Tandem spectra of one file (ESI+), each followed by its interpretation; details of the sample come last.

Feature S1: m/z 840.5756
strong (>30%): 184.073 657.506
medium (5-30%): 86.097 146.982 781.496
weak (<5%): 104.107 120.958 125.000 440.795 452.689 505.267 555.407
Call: Tentative composition C44H84NNaO10P+. This ion alone may not settle the call. Estimated probability 0.66. Retention time: 9.4 min.
Fragment ions: 86.097 = C5H12N+ | 146.982 = C2H5NaO4P+ | 781.496 = C41H75NaO10P+

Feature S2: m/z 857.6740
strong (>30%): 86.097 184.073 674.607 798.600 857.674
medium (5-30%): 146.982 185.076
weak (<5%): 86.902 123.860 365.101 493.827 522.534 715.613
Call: Neutral losses: C3H9N to 798.600. Fragments with one fitting formula: 86.097 C5H12N+. Retention time: 9.4 min.

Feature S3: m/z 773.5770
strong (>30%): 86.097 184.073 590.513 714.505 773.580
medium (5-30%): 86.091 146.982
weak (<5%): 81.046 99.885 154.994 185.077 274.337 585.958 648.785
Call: Neutral losses: C3H9N to 714.505. Fragments with one fitting formula: 86.097 C5H12N+. Retention time: 9.6 min.

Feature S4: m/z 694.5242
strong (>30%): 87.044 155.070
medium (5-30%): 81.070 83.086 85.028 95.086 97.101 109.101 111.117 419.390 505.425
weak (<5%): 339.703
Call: Candidate ion formulas, none certain: C40H72NO8+ (score 0.74, explains 96%). The first would be C40H71NO8 as [M+H]+. Under C40H72NO8+: fragment formulas: 505.425 C32H57O4+, 419.390 C28H51O2+, 155.070 C8H11O3+, 111.117 C8H15+, 109.101 C8H13+, 97.101 C7H13+, 95.086 C7H11+, 87.044 C4H7O2+, 85.028 C4H5O2+, 83.086 C6H11+, 81.070 C6H9+. Retention time: 11.0 min.

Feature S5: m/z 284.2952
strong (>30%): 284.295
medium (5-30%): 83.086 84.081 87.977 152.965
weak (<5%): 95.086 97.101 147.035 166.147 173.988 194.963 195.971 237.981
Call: C18H38NO+; most likely C18H37NO as [M+H]+. No structure assigned. Retention time: 9.2 min.

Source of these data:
Source: Tunicata
Instrument: Q Exactive
Preparation in this study: Frozen tunicate tissue extracted with dichloromethane-methanol (2:1); reverse phase C18 LC, ESI positive, Q Exactive.
Material: tunicate tissue
Strain: Polysyncraton millepore
Method: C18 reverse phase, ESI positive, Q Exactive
Extract: dichloromethane-methanol (2:1)
Data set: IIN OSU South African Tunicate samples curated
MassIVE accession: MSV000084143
